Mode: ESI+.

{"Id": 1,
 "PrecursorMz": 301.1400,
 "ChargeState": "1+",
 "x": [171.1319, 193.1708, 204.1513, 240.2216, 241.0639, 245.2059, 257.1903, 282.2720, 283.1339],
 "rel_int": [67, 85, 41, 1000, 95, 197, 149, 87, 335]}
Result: Tentative composition C16H22NaO4+. This scan alone may not settle the call. RT = 23.9 min

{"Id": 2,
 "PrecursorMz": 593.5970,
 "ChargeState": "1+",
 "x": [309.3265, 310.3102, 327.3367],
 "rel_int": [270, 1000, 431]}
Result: [M+H]+ of C38H76N2O2; probably CCCCCCCCCCCCCCCCCC(=O)NCCNC(=O)CCCCCCCCCCCCCCCCC or a near isomer. Likely class: Fatty Acyls. RT = 23.9 min.
Assigned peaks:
- m/z 309.3265 C20H41N2+
- m/z 310.3102 C20H40NO+
- m/z 327.3367 C20H43N2O+
Candidates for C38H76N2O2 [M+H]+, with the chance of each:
- CCCCCCCCCCCCCCCCCC(=O)NCCNC(=O)CCCCCCCCCCCCCCCCC (0.75)
- other (0.25)

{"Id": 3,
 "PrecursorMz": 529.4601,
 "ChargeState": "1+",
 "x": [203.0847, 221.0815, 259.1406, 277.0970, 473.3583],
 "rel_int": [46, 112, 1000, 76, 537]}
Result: Composition C35H61O3+; not identified further. This scan alone may not settle the call. Much of the strong signal is not assigned to this ion. RT = 24.0 min

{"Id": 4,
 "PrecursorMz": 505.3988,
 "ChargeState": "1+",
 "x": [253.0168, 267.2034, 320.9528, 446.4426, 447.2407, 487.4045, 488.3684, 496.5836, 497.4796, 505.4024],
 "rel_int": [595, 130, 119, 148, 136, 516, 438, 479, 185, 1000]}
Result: Tentative composition C30H53N2O4+. This scan alone may not settle the call. RT = 24.1 min

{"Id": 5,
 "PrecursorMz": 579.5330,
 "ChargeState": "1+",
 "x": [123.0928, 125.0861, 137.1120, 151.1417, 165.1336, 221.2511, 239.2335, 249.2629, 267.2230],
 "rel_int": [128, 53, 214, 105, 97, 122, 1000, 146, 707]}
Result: Tentative composition C37H71O4+. This scan alone may not settle the call. RT = 24.1 min

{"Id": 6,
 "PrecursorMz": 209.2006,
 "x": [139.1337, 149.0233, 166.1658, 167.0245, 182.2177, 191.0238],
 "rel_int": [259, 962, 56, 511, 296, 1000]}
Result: Composition C13H25N2+; not identified further. This scan alone may not settle the call. Much of the strong signal is not assigned to this ion. RT = 24.3 min

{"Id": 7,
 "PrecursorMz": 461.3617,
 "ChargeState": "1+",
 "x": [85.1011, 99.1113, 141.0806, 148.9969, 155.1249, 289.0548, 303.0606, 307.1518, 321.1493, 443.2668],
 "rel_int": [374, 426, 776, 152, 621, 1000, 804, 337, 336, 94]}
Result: Tentative composition C29H49O4+. This scan alone may not settle the call. Much of the strong signal is not assigned to this ion. RT = 24.3 min

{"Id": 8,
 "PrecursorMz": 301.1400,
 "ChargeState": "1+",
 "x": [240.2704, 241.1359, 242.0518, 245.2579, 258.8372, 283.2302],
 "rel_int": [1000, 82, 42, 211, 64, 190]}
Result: Composition C16H22NaO4+; not identified further. Another ion of the same compound would help confirm this. RT = 24.3 min

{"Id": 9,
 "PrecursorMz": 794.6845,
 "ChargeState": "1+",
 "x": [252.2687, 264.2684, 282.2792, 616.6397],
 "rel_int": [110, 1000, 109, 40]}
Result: Probably HexCer 42:1;O2, C48H93NO8, as [M+H-H2O]+. This scan alone may not settle the call. RT = 24.4 min.
Assigned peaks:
- m/z 252.2687 C17H34N+
- m/z 264.2684 C18H34N+
- m/z 282.2792 C18H36NO+
- m/z 616.6397 C42H82NO+

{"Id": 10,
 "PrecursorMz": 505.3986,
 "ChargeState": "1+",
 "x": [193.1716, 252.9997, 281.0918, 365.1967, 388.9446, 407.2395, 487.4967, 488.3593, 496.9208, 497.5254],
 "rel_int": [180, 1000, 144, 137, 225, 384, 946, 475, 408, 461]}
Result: Tentative composition C30H53N2O4+. This scan alone may not settle the call. Much of the strong signal is not assigned to this ion. RT = 24.4 min

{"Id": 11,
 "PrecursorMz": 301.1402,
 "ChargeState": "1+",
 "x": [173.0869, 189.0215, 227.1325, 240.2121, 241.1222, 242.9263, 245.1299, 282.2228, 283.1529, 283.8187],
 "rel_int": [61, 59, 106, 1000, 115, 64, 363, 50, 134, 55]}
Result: Composition C16H22NaO4+; not identified further. Another ion of the same compound would help confirm this. RT = 24.5 min

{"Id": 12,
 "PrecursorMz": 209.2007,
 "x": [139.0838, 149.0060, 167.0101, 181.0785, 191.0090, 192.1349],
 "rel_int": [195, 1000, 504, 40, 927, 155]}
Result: Composition C13H25N2+; not identified further. This scan alone may not settle the call. Much of the strong signal is not assigned to this ion. RT = 24.6 min

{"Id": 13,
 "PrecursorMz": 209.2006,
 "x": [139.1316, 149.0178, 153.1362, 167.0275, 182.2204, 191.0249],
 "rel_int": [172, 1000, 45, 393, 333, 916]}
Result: Composition C13H25N2+; not identified further. This scan alone may not settle the call. Much of the strong signal is not assigned to this ion. RT = 24.8 min

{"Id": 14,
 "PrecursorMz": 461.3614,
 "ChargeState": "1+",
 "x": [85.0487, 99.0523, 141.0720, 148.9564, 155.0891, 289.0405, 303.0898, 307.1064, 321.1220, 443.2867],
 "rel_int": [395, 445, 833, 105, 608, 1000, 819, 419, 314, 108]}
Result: Tentative composition C29H49O4+. This scan alone may not settle the call. Much of the strong signal is not assigned to this ion. RT = 24.8 min

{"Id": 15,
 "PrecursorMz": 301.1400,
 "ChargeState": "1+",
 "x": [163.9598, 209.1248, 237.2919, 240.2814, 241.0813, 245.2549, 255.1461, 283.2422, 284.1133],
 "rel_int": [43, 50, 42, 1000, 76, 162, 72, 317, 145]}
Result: Tentative composition C16H22NaO4+. Another ion of the same compound would help confirm this. RT = 24.9 min

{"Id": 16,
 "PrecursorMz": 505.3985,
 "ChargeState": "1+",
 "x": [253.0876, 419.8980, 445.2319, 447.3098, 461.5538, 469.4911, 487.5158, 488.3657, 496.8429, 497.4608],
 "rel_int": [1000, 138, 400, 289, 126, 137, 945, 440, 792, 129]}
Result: Tentative composition C30H53N2O4+. This scan alone may not settle the call. RT = 24.9 min

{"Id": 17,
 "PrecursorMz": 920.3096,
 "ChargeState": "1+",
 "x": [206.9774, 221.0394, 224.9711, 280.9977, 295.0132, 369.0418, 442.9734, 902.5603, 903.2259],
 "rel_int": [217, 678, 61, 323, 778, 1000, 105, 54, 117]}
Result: Reads as siloxane background ion. This scan alone may not settle the call. RT = 24.9 min

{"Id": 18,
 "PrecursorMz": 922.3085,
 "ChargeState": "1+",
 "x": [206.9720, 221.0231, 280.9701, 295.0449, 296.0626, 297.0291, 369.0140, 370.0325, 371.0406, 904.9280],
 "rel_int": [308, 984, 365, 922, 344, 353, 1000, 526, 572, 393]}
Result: Reads as siloxane background ion. This scan alone may not settle the call. RT = 24.9 min

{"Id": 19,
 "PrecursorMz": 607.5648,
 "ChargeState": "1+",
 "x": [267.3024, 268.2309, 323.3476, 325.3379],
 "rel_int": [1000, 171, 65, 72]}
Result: Composition C39H75O4+; not identified further. Likely class: Glycerolipids. This scan alone may not settle the call. RT = 25.0 min.
Assigned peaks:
- m/z 267.3024 C19H39+

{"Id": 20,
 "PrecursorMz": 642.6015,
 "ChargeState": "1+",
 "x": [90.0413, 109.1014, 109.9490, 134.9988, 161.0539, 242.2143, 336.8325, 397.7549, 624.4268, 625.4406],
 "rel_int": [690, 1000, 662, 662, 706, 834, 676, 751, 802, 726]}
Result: Likely formula C39H76O5 ([M+NH4]+, ion C39H80NO5+). RT = 25.0 min

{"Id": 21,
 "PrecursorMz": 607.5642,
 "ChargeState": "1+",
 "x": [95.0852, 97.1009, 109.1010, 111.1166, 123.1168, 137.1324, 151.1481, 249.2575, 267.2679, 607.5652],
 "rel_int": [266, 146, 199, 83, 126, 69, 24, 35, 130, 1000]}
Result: Composition C39H75O4+; not identified further. Likely class: Glycerolipids. RT = 25.1 min.
Assigned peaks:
- m/z 95.0852 C7H11+
- m/z 97.1009 C7H13+
- m/z 109.1010 C8H13+
- m/z 111.1166 C8H15+
- m/z 123.1168 C9H15+
- m/z 137.1324 C10H17+
- m/z 151.1481 C11H19+
- m/z 249.2575 C18H33+
- m/z 267.2679 C18H35O+
- m/z 607.5652 C39H75O4+ precursor

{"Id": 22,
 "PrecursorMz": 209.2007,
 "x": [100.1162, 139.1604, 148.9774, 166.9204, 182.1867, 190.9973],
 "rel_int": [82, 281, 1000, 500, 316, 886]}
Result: Composition C13H25N2+; not identified further. This scan alone may not settle the call. Much of the strong signal is not assigned to this ion. RT = 25.1 min

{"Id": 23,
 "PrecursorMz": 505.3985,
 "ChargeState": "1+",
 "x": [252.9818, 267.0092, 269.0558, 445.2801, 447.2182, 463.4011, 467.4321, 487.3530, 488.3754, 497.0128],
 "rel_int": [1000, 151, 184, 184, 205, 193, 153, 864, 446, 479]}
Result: Precursor loses NH3 to 488.3754. RT = 25.3 min

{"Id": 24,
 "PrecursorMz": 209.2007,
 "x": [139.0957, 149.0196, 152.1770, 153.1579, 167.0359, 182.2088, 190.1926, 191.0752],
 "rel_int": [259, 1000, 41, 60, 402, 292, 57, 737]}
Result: Composition C13H25N2+; not identified further. This scan alone may not settle the call. Much of the strong signal is not assigned to this ion. RT = 25.3 min

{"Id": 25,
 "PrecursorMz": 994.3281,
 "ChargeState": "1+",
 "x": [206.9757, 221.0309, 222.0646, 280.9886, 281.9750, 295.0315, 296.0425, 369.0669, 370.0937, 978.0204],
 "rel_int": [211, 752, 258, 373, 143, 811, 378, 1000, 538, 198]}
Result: Reads as siloxane background ion. This scan alone may not settle the call. RT = 25.4 min

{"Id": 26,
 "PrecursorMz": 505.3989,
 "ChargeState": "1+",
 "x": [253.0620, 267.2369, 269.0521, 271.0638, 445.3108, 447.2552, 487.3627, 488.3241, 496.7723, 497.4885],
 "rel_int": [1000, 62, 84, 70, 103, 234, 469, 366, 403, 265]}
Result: Tentative composition C30H53N2O4+. This scan alone may not settle the call. RT = 25.4 min

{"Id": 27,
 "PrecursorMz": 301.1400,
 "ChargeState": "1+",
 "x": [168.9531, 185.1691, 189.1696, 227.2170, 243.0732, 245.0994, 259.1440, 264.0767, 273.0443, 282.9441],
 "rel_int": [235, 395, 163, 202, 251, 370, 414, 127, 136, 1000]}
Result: Composition C16H22NaO4+; not identified further. Another ion of the same compound would help confirm this. RT = 25.4 min

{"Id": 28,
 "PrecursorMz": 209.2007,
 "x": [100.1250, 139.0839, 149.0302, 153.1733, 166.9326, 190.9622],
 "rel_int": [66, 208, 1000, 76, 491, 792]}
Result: Composition C13H25N2+; not identified further. This scan alone may not settle the call. Much of the strong signal is not assigned to this ion. RT = 25.5 min

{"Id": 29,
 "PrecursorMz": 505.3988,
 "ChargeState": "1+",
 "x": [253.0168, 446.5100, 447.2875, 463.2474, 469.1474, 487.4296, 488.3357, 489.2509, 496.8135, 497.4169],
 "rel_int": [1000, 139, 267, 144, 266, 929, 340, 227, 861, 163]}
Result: Tentative composition C30H53N2O4+. This scan alone may not settle the call. RT = 25.6 min

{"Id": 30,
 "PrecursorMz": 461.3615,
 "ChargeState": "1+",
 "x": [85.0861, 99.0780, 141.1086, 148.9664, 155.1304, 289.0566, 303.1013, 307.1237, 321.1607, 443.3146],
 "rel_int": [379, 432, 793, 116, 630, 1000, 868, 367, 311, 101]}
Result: Composition C29H49O4+; not identified further. This scan alone may not settle the call. Much of the strong signal is not assigned to this ion. RT = 25.6 min

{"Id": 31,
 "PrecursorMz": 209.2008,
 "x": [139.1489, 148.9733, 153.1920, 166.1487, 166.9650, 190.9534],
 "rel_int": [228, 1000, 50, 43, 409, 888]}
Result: Composition C13H25N2+; not identified further. This scan alone may not settle the call. Much of the strong signal is not assigned to this ion. RT = 25.7 min

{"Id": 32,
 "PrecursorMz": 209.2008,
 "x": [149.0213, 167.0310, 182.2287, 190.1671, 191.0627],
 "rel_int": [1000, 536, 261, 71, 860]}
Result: Composition C13H25N2+; not identified further. This scan alone may not settle the call. Much of the strong signal is not assigned to this ion. RT = 25.8 min

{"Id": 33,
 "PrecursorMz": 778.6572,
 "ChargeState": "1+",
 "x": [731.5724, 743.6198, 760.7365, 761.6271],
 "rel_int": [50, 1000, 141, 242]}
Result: Precursor loses NH3 to 761.6271, H2O + NH3 to 743.6198. RT = 25.9 min

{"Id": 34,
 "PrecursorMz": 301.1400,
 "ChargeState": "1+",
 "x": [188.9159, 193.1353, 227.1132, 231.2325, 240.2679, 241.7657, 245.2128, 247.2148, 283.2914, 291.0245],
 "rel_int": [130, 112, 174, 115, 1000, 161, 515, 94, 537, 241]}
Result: Composition C16H22NaO4+; not identified further. Another ion of the same compound would help confirm this. RT = 25.9 min

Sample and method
Organism or sample type: Homo sapiens
MS platform: LTQ Velos ETD
Preparation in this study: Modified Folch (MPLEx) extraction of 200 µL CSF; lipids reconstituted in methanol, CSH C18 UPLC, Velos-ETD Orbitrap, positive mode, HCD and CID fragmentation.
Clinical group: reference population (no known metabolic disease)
Method: lipidomics LC-MS/MS positive mode
Material: cerebrospinal fluid
Title: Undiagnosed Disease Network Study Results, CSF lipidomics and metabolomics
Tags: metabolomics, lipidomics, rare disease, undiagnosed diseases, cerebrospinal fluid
